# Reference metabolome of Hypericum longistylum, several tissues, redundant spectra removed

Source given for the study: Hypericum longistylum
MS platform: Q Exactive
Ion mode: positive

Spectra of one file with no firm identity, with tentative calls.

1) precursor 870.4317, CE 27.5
211.1326 | 999 = C12H19O3+
81.0340 | 902 = C5H5O+
511.2897 | 849 = C27H43O9+
193.1221 | 777 = C12H17O2+
301.1641 | 754 = C15H25O6+
285.1692 | 737 = C15H25O5+
67.0549 | 524 = C5H7+
91.0546 | 490 = C7H7+
79.0548 | 486 = C6H7+
81.0704 | 475 = C6H9+
95.0495 | 461 = C6H7O+
85.0289 | 450 = C4H5O2+
83.0860 | 363 = C6H11+
129.0546 | 358 = C6H9O3+
267.1588 | 348 = C15H23O4+
93.0703 | 335 = C7H9+
105.0701 | 329 = C8H9+
119.0856 | 292 = C9H11+
439.2683 | 292 = C24H39O7+
83.0496 | 282 = C5H7O+
493.2789 | 238 = C27H41O8+
147.1166 | 236 = C11H15+
157.1012 | 229 = C12H13+
175.1116 | 213 = C12H15O+
131.0854 | 212 = C10H11+
125.0961 | 208 = C8H13O+
199.1325 | 207 = C11H19O3+
133.1011 | 194 = C10H13+
ID: Ion formula probably C39H68NO20+.

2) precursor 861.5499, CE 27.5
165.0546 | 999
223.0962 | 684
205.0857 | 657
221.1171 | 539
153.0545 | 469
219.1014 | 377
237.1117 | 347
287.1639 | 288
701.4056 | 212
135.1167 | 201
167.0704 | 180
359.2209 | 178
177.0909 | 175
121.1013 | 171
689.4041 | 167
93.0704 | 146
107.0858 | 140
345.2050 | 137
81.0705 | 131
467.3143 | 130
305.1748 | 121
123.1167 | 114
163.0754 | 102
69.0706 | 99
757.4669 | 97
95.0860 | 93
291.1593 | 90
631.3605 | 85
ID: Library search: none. Formula: undetermined. Small ions: 153.0545 C8H9O3+, 135.1167 C10H15+, 123.1167 C9H15+, 121.1013 C9H13+, 107.0858 C8H11+, 95.0860 C7H11+, 93.0704 C7H9+, 81.0705 C6H9+, 69.0706 C5H9+.

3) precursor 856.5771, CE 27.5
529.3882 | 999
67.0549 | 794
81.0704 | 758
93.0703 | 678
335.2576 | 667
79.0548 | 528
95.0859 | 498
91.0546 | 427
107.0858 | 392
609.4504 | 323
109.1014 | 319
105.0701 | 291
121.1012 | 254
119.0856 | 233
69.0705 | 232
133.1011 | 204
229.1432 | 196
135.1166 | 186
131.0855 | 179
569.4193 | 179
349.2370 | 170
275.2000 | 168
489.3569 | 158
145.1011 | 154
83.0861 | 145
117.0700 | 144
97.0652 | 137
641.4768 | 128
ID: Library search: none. Formula: undetermined. Small ions: 145.1011 C11H13+, 135.1166 C10H15+, 133.1011 C10H13+, 131.0855 C10H11+, 121.1012 C9H13+, 119.0856 C9H11+, 117.0700 C9H9+, 109.1014 C8H13+, 107.0858 C8H11+, 105.0701 C8H9+, 97.0652 C6H9O+, 95.0859 C7H11+, 93.0703 C7H9+, 91.0546 C7H7+, 83.0861 C6H11+, 81.0704 C6H9+, 79.0548 C6H7+, 69.0705 C5H9+, 67.0549 C5H7+. Possible markers: 91.0546 (benzyl or tropylium).

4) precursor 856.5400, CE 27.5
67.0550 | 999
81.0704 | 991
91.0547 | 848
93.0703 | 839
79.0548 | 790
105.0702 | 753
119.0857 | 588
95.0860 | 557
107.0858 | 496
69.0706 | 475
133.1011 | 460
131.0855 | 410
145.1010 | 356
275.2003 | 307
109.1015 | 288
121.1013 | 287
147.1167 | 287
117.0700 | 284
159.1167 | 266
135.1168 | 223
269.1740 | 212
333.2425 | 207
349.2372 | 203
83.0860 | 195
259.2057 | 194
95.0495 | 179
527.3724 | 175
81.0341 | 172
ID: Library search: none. Formula: undetermined. Small ions: 159.1167 C12H15+, 147.1167 C11H15+, 145.1010 C11H13+, 135.1168 C10H15+, 133.1011 C10H13+, 131.0855 C10H11+, 121.1013 C9H13+, 119.0857 C9H11+, 117.0700 C9H9+, 109.1015 C8H13+, 107.0858 C8H11+, 105.0702 C8H9+, 95.0860 C7H11+, 95.0495 C6H7O+, 93.0703 C7H9+, 91.0547 C7H7+, 83.0860 C6H11+, 81.0704 C6H9+, 81.0341 C5H5O+, 79.0548 C6H7+, 69.0706 C5H9+, 67.0550 C5H7+. Possible markers: 91.0547 (benzyl or tropylium).

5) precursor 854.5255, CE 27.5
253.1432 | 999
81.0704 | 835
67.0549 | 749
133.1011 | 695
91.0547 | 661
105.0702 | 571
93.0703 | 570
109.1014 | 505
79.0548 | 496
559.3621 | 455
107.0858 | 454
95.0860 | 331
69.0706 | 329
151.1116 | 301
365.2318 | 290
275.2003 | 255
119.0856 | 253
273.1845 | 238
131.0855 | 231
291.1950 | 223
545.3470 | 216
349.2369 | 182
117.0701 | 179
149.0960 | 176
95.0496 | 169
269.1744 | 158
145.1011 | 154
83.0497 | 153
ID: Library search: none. Formula: undetermined. Small ions: 149.0960 C10H13O+, 145.1011 C11H13+, 133.1011 C10H13+, 131.0855 C10H11+, 119.0856 C9H11+, 117.0701 C9H9+, 109.1014 C8H13+, 107.0858 C8H11+, 105.0702 C8H9+, 95.0860 C7H11+, 95.0496 C6H7O+, 93.0703 C7H9+, 91.0547 C7H7+, 83.0497 C5H7O+, 81.0704 C6H9+, 79.0548 C6H7+, 69.0706 C5H9+, 67.0549 C5H7+. Possible markers: 91.0547 (benzyl or tropylium).

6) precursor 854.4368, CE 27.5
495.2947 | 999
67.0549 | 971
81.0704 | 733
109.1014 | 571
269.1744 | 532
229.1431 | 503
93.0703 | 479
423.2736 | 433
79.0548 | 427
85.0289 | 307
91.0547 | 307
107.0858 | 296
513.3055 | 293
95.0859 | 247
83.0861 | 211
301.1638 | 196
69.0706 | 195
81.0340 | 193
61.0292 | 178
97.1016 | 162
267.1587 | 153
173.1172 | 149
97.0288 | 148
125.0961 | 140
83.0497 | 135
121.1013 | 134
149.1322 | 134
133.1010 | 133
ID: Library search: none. Formula: undetermined. Small ions: 149.1322 C11H17+, 133.1010 C10H13+, 125.0961 C8H13O+, 121.1013 C9H13+, 109.1014 C8H13+, 107.0858 C8H11+, 97.1016 C7H13+, 97.0288 C5H5O2+, 95.0859 C7H11+, 93.0703 C7H9+, 91.0547 C7H7+, 85.0289 C4H5O2+, 83.0861 C6H11+, 83.0497 C5H7O+, 81.0704 C6H9+, 81.0340 C5H5O+, 79.0548 C6H7+, 69.0706 C5H9+, 67.0549 C5H7+. Possible markers: 91.0547 (benzyl or tropylium).

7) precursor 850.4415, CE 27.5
473.2896 | 999 = C28H41O6+
491.2999 | 702 = C28H43O7+
281.1744 | 379 = C16H25O4+
81.0341 | 338 = C5H5O+
79.0548 | 327 = C6H7+
93.0703 | 327 = C7H9+
91.0547 | 316 = C7H7+
267.1589 | 281 = C15H23O4+
81.0705 | 239 = C6H9+
147.1167 | 233 = C11H15+
67.0549 | 227 = C5H7+
211.1327 | 225 = C12H19O3+
105.0701 | 220 = C8H9+
285.1693 | 218 = C15H25O5+
193.1223 | 208 = C12H17O2+
95.0496 | 191 = C6H7O+
119.0856 | 179 = C9H11+
83.0861 | 125 = C6H11+
95.0860 | 123 = C7H11+
129.0698 | 118 = C10H9+
85.0290 | 117 = C4H5O2+
171.1166 | 109 = C13H15+
107.0858 | 101 = C8H11+
83.0497 | 97 = C5H7O+
133.1011 | 93 = C10H13+
207.1379 | 93 = C13H19O2+
175.1117 | 92 = C12H15O+
157.1012 | 75 = C12H13+
ID: C40H68NO18+; most likely C40H64O18 as [M+NH4]+. No structure assigned.

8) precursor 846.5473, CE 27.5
184.0731 | 999 = C5H15NO4P+
86.0969 | 315 = C5H12N+
124.9999 | 197 = C2H6O4P+
60.0816 | 62 = C3H10N+
71.0736 | 36
104.1073 | 35
846.5476 | 34 = C44H81NO12P+ precursor
98.9845 | 33
746.4593 | 22
ID: A weak lead: PC 36:4;O4, C44H80NO12P, [M+H]+.

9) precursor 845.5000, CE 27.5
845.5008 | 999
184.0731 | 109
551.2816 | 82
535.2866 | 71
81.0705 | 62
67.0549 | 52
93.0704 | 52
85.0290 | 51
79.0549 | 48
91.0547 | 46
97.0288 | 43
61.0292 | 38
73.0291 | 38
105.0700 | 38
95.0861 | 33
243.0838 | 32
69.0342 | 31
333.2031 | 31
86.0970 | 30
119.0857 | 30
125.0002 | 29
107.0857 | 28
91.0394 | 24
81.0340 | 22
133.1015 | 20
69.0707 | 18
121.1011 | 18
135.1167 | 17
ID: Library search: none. Formula: undetermined. Small ions: 135.1167 C10H15+, 133.1015 C10H13+, 121.1011 C9H13+, 119.0857 C9H11+, 107.0857 C8H11+, 105.0700 C8H9+, 97.0288 C5H5O2+, 95.0861 C7H11+, 93.0704 C7H9+, 91.0547 C7H7+, 91.0394 C3H7O3+, 86.0970 C5H12N+, 85.0290 C4H5O2+, 81.0705 C6H9+, 81.0340 C5H5O+, 79.0549 C6H7+, 73.0291 C3H5O2+, 69.0342 C4H5O+, 67.0549 C5H7+. Possible markers: 91.0547 (benzyl or tropylium).

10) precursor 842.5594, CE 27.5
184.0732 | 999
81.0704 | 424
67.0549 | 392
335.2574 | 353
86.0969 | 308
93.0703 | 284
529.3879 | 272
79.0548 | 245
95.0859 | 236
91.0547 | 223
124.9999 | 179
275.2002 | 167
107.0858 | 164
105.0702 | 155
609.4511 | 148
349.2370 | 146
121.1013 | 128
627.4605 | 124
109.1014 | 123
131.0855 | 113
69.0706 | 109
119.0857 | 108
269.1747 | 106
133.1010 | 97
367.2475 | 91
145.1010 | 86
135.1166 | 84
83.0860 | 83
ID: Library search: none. Formula: undetermined. Small ions: 145.1010 C11H13+, 135.1166 C10H15+, 133.1010 C10H13+, 131.0855 C10H11+, 121.1013 C9H13+, 119.0857 C9H11+, 109.1014 C8H13+, 107.0858 C8H11+, 105.0702 C8H9+, 95.0859 C7H11+, 93.0703 C7H9+, 91.0547 C7H7+, 86.0969 C5H12N+, 83.0860 C6H11+, 81.0704 C6H9+, 79.0548 C6H7+, 69.0706 C5H9+, 67.0549 C5H7+. Possible markers: 91.0547 (benzyl or tropylium).

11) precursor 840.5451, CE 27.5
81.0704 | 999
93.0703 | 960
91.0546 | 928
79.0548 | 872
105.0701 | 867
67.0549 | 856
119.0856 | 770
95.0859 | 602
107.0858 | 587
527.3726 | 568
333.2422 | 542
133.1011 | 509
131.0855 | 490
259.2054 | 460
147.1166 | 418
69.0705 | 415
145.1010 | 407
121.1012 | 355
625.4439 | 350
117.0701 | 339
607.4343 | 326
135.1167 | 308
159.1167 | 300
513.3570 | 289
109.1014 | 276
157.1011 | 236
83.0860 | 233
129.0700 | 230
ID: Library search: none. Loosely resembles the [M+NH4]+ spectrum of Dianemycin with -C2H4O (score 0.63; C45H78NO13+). Formula: undetermined. Small ions: 159.1167 C12H15+, 157.1011 C12H13+, 147.1166 C11H15+, 145.1010 C11H13+, 135.1167 C10H15+, 133.1011 C10H13+, 131.0855 C10H11+, 129.0700 C10H9+, 121.1012 C9H13+, 119.0856 C9H11+, 117.0701 C9H9+, 109.1014 C8H13+, 107.0858 C8H11+, 105.0701 C8H9+, 95.0859 C7H11+, 93.0703 C7H9+, 91.0546 C7H7+, 83.0860 C6H11+, 81.0704 C6H9+, 79.0548 C6H7+, 69.0705 C5H9+, 67.0549 C5H7+. Possible markers: 91.0546 (benzyl or tropylium).

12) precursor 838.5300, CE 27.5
291.1952 | 999 = C18H27O3+
623.4300 | 694
79.0548 | 665 = C6H7+
105.0702 | 646 = C8H9+
67.0550 | 634 = C5H7+
91.0547 | 602 = C7H7+
93.0704 | 600 = C7H9+
81.0705 | 550 = C6H9+
333.2422 | 536 = C21H33O3+
119.0856 | 464 = C9H11+
365.2319 | 461 = C21H33O5+
259.2056 | 415 = C18H27O+
69.0706 | 375 = C5H9+
95.0859 | 368 = C7H11+
133.1012 | 362 = C10H13+
107.0858 | 356 = C8H11+
131.0855 | 294 = C10H11+
147.1166 | 262 = C11H15+
145.1010 | 250 = C11H13+
117.0700 | 234 = C9H9+
97.1016 | 231 = C7H13+
543.3660 | 217
109.1015 | 209 = C8H13+
121.1013 | 202 = C9H13+
159.1166 | 201 = C12H15+
223.1321 | 193
161.1324 | 188 = C12H17+
83.0861 | 174 = C6H11+
ID: Ion formula probably C45H76NO13+.

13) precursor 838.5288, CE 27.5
105.0702 | 999 = C8H9+
81.0705 | 943 = C6H9+
275.2003 | 842 = C18H27O2+
67.0550 | 821 = C5H7+
93.0703 | 768 = C7H9+
91.0547 | 757 = C7H7+
79.0549 | 699 = C6H7+
335.2578 | 653 = C21H35O3+
119.0857 | 641 = C9H11+
95.0860 | 632 = C7H11+
133.1012 | 561 = C10H13+
543.3685 | 519 = C33H51O6+
349.2372 | 414 = C21H33O4+
623.4293 | 405
69.0707 | 391 = C5H9+
607.4360 | 383
83.0497 | 378 = C5H7O+
107.0859 | 370 = C8H11+
641.4407 | 349 = C39H61O7+
131.0856 | 338 = C10H11+
97.0653 | 299 = C6H9O+
145.1012 | 281 = C11H13+
289.1794 | 277 = C18H25O3+
107.0494 | 267 = C7H7O+
117.0700 | 260 = C9H9+
147.1168 | 256 = C11H15+
135.1167 | 213 = C10H15+
109.1015 | 212 = C8H13+
ID: Ion formula probably C45H76NO13+.

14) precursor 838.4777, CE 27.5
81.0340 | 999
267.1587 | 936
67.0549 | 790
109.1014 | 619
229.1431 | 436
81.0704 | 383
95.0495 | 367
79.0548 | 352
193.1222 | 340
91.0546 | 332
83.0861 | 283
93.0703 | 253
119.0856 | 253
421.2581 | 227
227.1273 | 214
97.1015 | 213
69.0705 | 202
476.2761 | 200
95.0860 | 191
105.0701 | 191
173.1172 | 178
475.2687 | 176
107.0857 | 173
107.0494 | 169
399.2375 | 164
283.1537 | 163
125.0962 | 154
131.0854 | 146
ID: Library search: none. Formula: undetermined. Small ions: 173.1172 C9H17O3+, 131.0854 C10H11+, 125.0962 C8H13O+, 119.0856 C9H11+, 109.1014 C8H13+, 107.0857 C8H11+, 107.0494 C7H7O+, 105.0701 C8H9+, 97.1015 C7H13+, 95.0860 C7H11+, 95.0495 C6H7O+, 93.0703 C7H9+, 91.0546 C7H7+, 83.0861 C6H11+, 81.0704 C6H9+, 81.0340 C5H5O+, 79.0548 C6H7+, 69.0705 C5H9+, 67.0549 C5H7+. Possible markers: 91.0546 (benzyl or tropylium).

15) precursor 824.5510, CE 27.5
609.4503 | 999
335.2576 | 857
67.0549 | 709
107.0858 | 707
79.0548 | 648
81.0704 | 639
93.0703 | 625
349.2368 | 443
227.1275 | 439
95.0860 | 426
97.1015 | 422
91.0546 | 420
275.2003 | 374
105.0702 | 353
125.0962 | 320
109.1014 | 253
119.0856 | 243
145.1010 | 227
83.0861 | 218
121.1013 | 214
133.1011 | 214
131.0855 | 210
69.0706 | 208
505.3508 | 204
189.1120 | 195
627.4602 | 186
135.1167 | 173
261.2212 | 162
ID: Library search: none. Formula: undetermined. Small ions: 145.1010 C11H13+, 135.1167 C10H15+, 133.1011 C10H13+, 131.0855 C10H11+, 125.0962 C8H13O+, 121.1013 C9H13+, 119.0856 C9H11+, 109.1014 C8H13+, 107.0858 C8H11+, 105.0702 C8H9+, 97.1015 C7H13+, 95.0860 C7H11+, 93.0703 C7H9+, 91.0546 C7H7+, 83.0861 C6H11+, 81.0704 C6H9+, 79.0548 C6H7+, 69.0706 C5H9+, 67.0549 C5H7+. Possible markers: 91.0546 (benzyl or tropylium).

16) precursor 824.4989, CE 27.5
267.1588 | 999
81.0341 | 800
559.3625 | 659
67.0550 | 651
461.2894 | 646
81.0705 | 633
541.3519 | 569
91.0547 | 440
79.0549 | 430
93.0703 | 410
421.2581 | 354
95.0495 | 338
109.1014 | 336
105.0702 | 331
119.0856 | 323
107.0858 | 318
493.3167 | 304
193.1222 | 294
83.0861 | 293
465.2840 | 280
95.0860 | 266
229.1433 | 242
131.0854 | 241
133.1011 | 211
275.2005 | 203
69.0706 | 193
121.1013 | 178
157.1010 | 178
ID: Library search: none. Formula: undetermined. Small ions: 157.1010 C12H13+, 133.1011 C10H13+, 131.0854 C10H11+, 121.1013 C9H13+, 119.0856 C9H11+, 109.1014 C8H13+, 107.0858 C8H11+, 105.0702 C8H9+, 95.0860 C7H11+, 95.0495 C6H7O+, 93.0703 C7H9+, 91.0547 C7H7+, 83.0861 C6H11+, 81.0705 C6H9+, 81.0341 C5H5O+, 79.0549 C6H7+, 69.0706 C5H9+, 67.0550 C5H7+. Possible markers: 91.0547 (benzyl or tropylium).

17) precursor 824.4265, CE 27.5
465.2842 | 999 = C26H41O7+
255.1588 | 883 = C14H23O4+
447.2737 | 523 = C26H39O6+
81.0340 | 457 = C5H5O+
135.1167 | 433 = C10H15+
67.0549 | 410 = C5H7+
93.0703 | 398 = C7H9+
79.0548 | 361 = C6H7+
107.0858 | 290 = C8H11+
193.1221 | 284 = C12H17O2+
81.0704 | 274 = C6H9+
211.1326 | 272 = C12H19O3+
91.0546 | 261 = C7H7+
267.1586 | 224 = C15H23O4+
85.0289 | 207 = C4H5O2+
95.0495 | 202 = C6H7O+
285.1692 | 200 = C15H25O5+
83.0861 | 174 = C6H11+
119.0857 | 168 = C9H11+
105.0701 | 145 = C8H9+
83.0497 | 138 = C5H7O+
97.0651 | 117 = C6H9O+
69.0706 | 115 = C5H9+
97.1015 | 104 = C7H13+
157.1009 | 104 = C12H13+
121.1012 | 103 = C9H13+
133.1011 | 93 = C10H13+
145.1011 | 93 = C11H13+
ID: C38H66NO18+; most likely C38H62O18 as [M+NH4]+. No structure assigned.

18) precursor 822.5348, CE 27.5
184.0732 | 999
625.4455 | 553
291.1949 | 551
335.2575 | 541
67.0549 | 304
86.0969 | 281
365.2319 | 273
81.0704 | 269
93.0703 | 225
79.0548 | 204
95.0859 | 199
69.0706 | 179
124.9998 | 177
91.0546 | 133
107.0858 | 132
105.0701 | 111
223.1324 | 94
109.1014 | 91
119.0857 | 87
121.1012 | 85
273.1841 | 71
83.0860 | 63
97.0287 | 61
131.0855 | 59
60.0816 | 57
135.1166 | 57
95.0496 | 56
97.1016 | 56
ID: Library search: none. Formula: undetermined. Small ions: 135.1166 C10H15+, 131.0855 C10H11+, 121.1012 C9H13+, 119.0857 C9H11+, 109.1014 C8H13+, 107.0858 C8H11+, 105.0701 C8H9+, 97.1016 C7H13+, 97.0287 C5H5O2+, 95.0859 C7H11+, 95.0496 C6H7O+, 93.0703 C7H9+, 91.0546 C7H7+, 86.0969 C5H12N+, 83.0860 C6H11+, 81.0704 C6H9+, 79.0548 C6H7+, 69.0706 C5H9+, 67.0549 C5H7+.

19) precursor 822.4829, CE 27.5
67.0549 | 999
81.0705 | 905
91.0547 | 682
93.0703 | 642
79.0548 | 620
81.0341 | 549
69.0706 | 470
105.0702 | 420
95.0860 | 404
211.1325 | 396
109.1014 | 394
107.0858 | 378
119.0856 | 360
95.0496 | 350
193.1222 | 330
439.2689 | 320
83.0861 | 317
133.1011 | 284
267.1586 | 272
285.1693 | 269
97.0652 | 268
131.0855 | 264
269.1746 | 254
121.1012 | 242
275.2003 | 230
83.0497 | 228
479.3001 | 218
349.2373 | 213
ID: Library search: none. Formula: undetermined. Small ions: 133.1011 C10H13+, 131.0855 C10H11+, 121.1012 C9H13+, 119.0856 C9H11+, 109.1014 C8H13+, 107.0858 C8H11+, 105.0702 C8H9+, 97.0652 C6H9O+, 95.0860 C7H11+, 95.0496 C6H7O+, 93.0703 C7H9+, 91.0547 C7H7+, 83.0861 C6H11+, 83.0497 C5H7O+, 81.0705 C6H9+, 81.0341 C5H5O+, 79.0548 C6H7+, 69.0706 C5H9+, 67.0549 C5H7+. Possible markers: 91.0547 (benzyl or tropylium).
